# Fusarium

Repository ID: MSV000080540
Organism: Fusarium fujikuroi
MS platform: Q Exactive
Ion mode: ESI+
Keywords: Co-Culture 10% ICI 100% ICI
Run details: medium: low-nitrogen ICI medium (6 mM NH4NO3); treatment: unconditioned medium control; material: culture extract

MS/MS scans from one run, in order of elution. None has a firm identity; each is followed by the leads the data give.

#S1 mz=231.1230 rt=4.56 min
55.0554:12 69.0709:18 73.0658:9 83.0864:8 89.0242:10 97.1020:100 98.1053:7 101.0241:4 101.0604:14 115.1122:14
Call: Tentative composition C11H19O5+. This spectrum alone may not be enough to confirm it.
Peak assignments: 115.1122 C7H15O+ | 101.0604 C5H9O2+ | 101.0241 C4H5O3+ | 97.1020 C7H13+ | 89.0242 C3H5O3+ | 83.0864 C6H11+ | 73.0658 C4H9O+ | 69.0709 C5H9+ | 55.0554 C4H7+

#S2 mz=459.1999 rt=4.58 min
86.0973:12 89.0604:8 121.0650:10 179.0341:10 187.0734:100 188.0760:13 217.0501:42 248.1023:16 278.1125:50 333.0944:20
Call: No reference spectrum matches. No formula scored well. Low-mass fragments fit 89.0604 C4H9O2+, 86.0973 C5H12N+.

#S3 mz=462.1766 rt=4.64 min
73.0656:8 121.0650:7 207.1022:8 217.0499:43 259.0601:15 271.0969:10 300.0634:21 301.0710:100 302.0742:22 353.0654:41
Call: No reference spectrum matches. Ranked ion formulas (unconfirmed): C23H28NO9+ (score 0.54, explains 81%). Assuming C23H28NO9+: main product ions: 301.0710 C16H13O6+, 271.0969 C16H15O4+, 259.0601 C14H11O5+, 217.0499 C12H9O4+, 207.1022 C12H15O3+, 121.0650 C8H9O+, 73.0656 C4H9O+.

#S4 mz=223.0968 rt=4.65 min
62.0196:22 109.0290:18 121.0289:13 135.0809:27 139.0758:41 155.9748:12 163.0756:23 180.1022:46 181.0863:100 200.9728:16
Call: C12H15O4+; most likely C12H14O4 as [M+H]+. No structure assigned.
Peak assignments: 181.0863 C10H13O3+ (loss of C2H2O) | 163.0756 C10H11O2+ (loss of C2H4O2) | 139.0758 C8H11O2+ (loss of C4H4O2) | 135.0809 C9H11O+ (loss of C3H4O3) | 121.0289 C7H5O2+ | 109.0290 C6H5O2+

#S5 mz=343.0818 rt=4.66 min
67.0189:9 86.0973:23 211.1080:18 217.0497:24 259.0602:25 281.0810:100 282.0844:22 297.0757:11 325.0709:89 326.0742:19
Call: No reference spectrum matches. No formula scored well. Low-mass fragments fit 86.0973 C5H12N+. Commonly read as 86.0973 (leucine or isoleucine immonium), though other structures fit.

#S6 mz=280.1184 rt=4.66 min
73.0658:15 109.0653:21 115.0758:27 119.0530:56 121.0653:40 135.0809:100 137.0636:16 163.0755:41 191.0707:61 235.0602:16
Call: C14H18NO5+; most likely C14H17NO5 as [M+H]+. No structure assigned.
Peak assignments: 235.0602 C12H11O5+ (loss of C2H7N) | 191.0707 C11H11O3+ (loss of C3H7NO2) | 163.0755 C10H11O2+ | 135.0809 C9H11O+ | 121.0653 C8H9O+ | 115.0758 C6H11O2+ | 109.0653 C7H9O+ | 73.0658 C4H9O+

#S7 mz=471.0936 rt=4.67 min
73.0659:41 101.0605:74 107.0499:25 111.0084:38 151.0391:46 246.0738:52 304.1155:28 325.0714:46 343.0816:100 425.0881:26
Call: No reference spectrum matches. No formula scored well. Neutral losses: CH2O2 to 425.0881. Low-mass fragments fit 111.0084 C5H3O3+, 107.0499 C7H7O+, 101.0605 C5H9O2+.

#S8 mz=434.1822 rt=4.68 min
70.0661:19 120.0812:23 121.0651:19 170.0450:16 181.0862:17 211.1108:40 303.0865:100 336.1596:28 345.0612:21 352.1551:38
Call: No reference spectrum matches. No formula scored well. Low-mass fragments fit 121.0651 C8H9O+, 120.0812 C8H10N+, 70.0661 C4H8N+. Commonly read as 120.0812 (phenylalanine immonium), 70.0661 (proline immonium), though other structures fit.

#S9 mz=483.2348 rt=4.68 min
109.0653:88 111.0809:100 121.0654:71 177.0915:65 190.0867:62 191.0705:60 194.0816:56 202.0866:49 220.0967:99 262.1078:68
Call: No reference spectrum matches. Ranked ion formulas (unconfirmed): C23H35N2O9+ (score 0.10, explains 96%). Low-mass fragments fit 121.0654 C8H9O+, 111.0809 C7H11O+, 109.0653 C7H9O+.

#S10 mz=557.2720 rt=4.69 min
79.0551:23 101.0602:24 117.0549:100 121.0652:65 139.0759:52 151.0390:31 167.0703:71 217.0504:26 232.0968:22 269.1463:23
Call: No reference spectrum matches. No formula scored well. Low-mass fragments fit 121.0652 C8H9O+, 117.0549 C5H9O3+, 101.0602 C5H9O2+, 79.0551 C6H7+.

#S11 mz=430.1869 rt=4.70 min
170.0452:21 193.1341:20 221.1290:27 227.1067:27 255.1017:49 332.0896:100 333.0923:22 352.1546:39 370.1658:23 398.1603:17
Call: Reads as calcium adduct ion (CaC17H32N3O7+).

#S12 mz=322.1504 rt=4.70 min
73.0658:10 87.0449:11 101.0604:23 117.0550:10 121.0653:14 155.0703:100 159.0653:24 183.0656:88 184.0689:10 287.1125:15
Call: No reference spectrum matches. No formula scored well. Low-mass fragments fit 121.0653 C8H9O+, 117.0550 C5H9O3+, 101.0604 C5H9O2+, 87.0449 C4H7O2+, 73.0658 C4H9O+.

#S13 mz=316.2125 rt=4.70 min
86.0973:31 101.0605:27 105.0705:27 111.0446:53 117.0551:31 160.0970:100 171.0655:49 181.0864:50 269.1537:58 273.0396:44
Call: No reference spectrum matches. No formula scored well. Low-mass fragments fit 117.0551 C5H9O3+, 111.0446 C6H7O2+, 105.0705 C8H9+, 101.0605 C5H9O2+, 86.0973 C5H12N+. Commonly read as 86.0973 (leucine or isoleucine immonium), though other structures fit.

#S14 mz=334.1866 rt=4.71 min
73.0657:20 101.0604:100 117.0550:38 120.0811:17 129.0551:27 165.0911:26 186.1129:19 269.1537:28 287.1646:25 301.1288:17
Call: C15H28NO7+; most likely C15H24O7 as [M+NH4]+. No structure assigned. This scan alone may not settle the call.
Peak assignments: 186.1129 C9H16NO3+ | 165.0911 C10H13O2+ | 129.0551 C6H9O3+ | 117.0550 C5H9O3+ | 101.0604 C5H9O2+ | 73.0657 C4H9O+

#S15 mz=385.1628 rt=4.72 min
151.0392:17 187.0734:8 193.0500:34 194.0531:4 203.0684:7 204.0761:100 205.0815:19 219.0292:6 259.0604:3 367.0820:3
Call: Tentative composition C20H26NaO6+. This scan alone may not settle the call.
Peak assignments: 219.0292 C11H7O5+ | 204.0761 C10H13NaO3+• | 203.0684 C10H12NaO3+ | 193.0500 C10H9O4+ | 187.0734 C10H12NaO2+ | 151.0392 C8H7O3+

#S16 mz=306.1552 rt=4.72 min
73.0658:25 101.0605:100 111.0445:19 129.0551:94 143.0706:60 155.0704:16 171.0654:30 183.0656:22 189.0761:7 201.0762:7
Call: Tentative composition C13H24NO7+.
Peak assignments: 201.0762 C9H13O5+ | 189.0761 C8H13O5+ | 171.0654 C8H11O4+ | 155.0704 C8H11O3+ | 143.0706 C7H11O3+ | 129.0551 C6H9O3+ | 111.0445 C6H7O2+ | 101.0605 C5H9O2+ | 73.0658 C4H9O+

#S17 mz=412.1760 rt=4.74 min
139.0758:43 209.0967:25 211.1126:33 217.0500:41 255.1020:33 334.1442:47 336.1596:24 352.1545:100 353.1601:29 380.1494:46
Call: Reads as calcium adduct ion (CaC16H35NO6Cl+).

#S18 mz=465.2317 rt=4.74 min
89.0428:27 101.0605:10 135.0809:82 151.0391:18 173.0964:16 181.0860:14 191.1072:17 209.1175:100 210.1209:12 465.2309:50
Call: Tentative composition C25H37O6S+.
Peak assignments: 465.2309 C25H37O6S+ precursor | 209.1175 C12H17O3+ | 191.1072 C12H15O2+ | 181.0860 C10H13O3+ | 173.0964 C12H13O+ | 151.0391 C8H7O3+ | 135.0809 C9H11O+ | 101.0605 C5H9O2+ | 89.0428 C4H9S+
Candidates for C25H36O6S [M+H]+, with the chance of each: CSCCCOCC(O)COc1ccc(C(C)(C)c2ccc(OCC(O)CO)cc2)cc1 (in silico) 0.14 | none of these 0.86

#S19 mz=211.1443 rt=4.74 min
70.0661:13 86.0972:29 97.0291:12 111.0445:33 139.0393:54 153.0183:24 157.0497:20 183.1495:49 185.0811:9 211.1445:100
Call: C11H19N2O2+; most likely C11H18N2O2 as [M+H]+. No structure assigned.
Peak assignments: 211.1445 C11H19N2O2+ precursor | 183.1495 C10H19N2O+ (loss of CO) | 111.0445 C6H7O2+ | 97.0291 C5H5O2+ | 86.0972 C5H12N+ | 70.0661 C4H8N+

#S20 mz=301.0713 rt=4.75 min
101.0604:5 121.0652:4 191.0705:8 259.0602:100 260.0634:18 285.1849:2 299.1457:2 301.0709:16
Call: Tentative composition C16H13O6+.
Peak assignments: 301.0709 C16H13O6+ precursor | 259.0602 C14H11O5+ (loss of C2H2O)

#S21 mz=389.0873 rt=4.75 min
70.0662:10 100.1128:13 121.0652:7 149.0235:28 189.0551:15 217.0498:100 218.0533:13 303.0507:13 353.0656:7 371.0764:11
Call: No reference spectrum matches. No formula scored well. Low-mass fragments fit 121.0652 C8H9O+, 100.1128 C6H14N+.

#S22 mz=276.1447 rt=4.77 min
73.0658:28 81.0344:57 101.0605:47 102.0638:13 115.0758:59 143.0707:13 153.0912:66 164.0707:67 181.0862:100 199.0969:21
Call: Tentative composition C12H22NO6+. Another ion of the same compound would help confirm this.
Peak assignments: 199.0969 C10H15O4+ (loss of C2H7NO2) | 181.0862 C10H13O3+ (loss of C2H9NO3) | 164.0707 C9H10NO2+ | 153.0912 C9H13O2+ | 143.0707 C7H11O3+ | 115.0758 C6H11O2+ | 101.0605 C5H9O2+ | 81.0344 C5H5O+ | 73.0658 C4H9O+

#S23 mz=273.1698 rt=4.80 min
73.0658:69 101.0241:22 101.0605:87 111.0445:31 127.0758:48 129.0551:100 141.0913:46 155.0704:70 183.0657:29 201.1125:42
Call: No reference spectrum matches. Ranked ion formulas (unconfirmed): C14H25O5+ (score 0.81, explains 85%). Top candidate: [M+H]+ of C14H24O5. Assuming C14H25O5+: assigned ions: 201.1125 C10H17O4+, 155.0704 C8H11O3+, 141.0913 C8H13O2+, 129.0551 C6H9O3+, 127.0758 C7H11O2+, 111.0445 C6H7O2+, 101.0605 C5H9O2+, 101.0241 C4H5O3+, 73.0658 C4H9O+.

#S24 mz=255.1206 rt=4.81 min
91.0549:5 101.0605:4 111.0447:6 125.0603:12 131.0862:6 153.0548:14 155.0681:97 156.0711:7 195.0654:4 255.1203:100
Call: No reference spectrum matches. No formula scored well. Low-mass fragments fit 131.0862 C10H11+, 91.0549 C7H7+.

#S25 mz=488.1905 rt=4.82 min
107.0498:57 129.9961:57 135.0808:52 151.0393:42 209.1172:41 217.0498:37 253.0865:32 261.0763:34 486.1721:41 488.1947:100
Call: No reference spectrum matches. No formula scored well. Low-mass fragments fit 135.0808 C9H11O+, 107.0498 C7H7O+.

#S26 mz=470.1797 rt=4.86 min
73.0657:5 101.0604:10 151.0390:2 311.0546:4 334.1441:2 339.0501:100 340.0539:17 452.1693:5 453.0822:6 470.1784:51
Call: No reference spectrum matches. Ranked ion formulas (unconfirmed): C23H29NNaO8+ (score 0.15, explains 76%). Low-mass fragments fit 101.0604 C5H9O2+.

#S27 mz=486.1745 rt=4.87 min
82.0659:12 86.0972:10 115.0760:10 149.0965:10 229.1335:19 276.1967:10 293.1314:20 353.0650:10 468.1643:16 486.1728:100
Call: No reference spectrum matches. No formula scored well. Neutral losses: H2O to 468.1643. Low-mass fragments fit 149.0965 C10H13O+, 115.0760 C6H11O2+, 86.0972 C5H12N+, 82.0659 C5H8N+. Commonly read as 86.0972 (leucine or isoleucine immonium), though other structures fit.

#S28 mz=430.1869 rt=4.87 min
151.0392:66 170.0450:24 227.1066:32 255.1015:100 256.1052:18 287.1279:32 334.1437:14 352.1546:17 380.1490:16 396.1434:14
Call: Reads as calcium adduct ion (CaC17H32N3O7+).

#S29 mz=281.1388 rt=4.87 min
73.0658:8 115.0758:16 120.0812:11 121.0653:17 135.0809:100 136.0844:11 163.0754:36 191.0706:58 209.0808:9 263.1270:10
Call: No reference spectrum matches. Ranked ion formulas (unconfirmed): C15H21O5+ (score 0.88, explains 76%). Top candidate: [M+H]+ of C15H20O5. Assuming C15H21O5+: peaks explained: 209.0808 C11H13O4+, 191.0706 C11H11O3+, 163.0754 C10H11O2+, 135.0809 C9H11O+, 121.0653 C8H9O+, 115.0758 C6H11O2+, 73.0658 C4H9O+. Neutral losses: C6H10O4 to 135.0809.

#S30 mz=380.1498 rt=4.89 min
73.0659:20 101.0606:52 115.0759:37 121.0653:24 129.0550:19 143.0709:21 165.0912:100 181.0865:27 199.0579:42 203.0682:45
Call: Tentative composition C22H22NO5+. Another ion of the same compound would help confirm this.
Peak assignments: 181.0865 C10H13O3+ | 165.0912 C10H13O2+ | 143.0709 C7H11O3+ | 129.0550 C6H9O3+ | 121.0653 C8H9O+ | 115.0759 C6H11O2+ | 101.0606 C5H9O2+ | 73.0659 C4H9O+

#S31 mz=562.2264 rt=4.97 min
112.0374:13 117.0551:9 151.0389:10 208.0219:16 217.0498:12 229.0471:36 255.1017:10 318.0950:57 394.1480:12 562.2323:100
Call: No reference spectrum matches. No formula scored well. Low-mass fragments fit 117.0551 C5H9O3+.

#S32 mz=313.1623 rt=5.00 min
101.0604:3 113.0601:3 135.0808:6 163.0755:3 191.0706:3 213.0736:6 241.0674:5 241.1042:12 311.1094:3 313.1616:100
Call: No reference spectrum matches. No formula scored well. Low-mass fragments fit 135.0808 C9H11O+, 113.0601 C6H9O2+, 101.0604 C5H9O2+.

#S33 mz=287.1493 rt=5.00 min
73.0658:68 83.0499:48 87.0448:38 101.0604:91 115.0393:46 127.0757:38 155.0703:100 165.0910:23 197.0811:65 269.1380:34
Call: Tentative composition C14H23O6+. This spectrum alone may not be enough to confirm it.
Peak assignments: 269.1380 C14H21O5+ (loss of H2O) | 197.0811 C10H13O4+ (loss of C4H10O2) | 165.0910 C10H13O2+ | 155.0703 C8H11O3+ | 127.0757 C7H11O2+ | 115.0393 C5H7O3+ | 101.0604 C5H9O2+ | 87.0448 C4H7O2+ | 83.0499 C5H7O+ | 73.0658 C4H9O+

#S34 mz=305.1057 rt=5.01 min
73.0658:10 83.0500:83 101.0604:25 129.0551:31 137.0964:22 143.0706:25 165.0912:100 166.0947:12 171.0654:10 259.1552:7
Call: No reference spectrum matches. Ranked ion formulas (unconfirmed): C13H21O6S+ (score 0.18, explains 83%). Low-mass fragments fit 137.0964 C9H13O+, 129.0551 C6H9O3+, 101.0604 C5H9O2+, 83.0500 C5H7O+, 73.0658 C4H9O+.
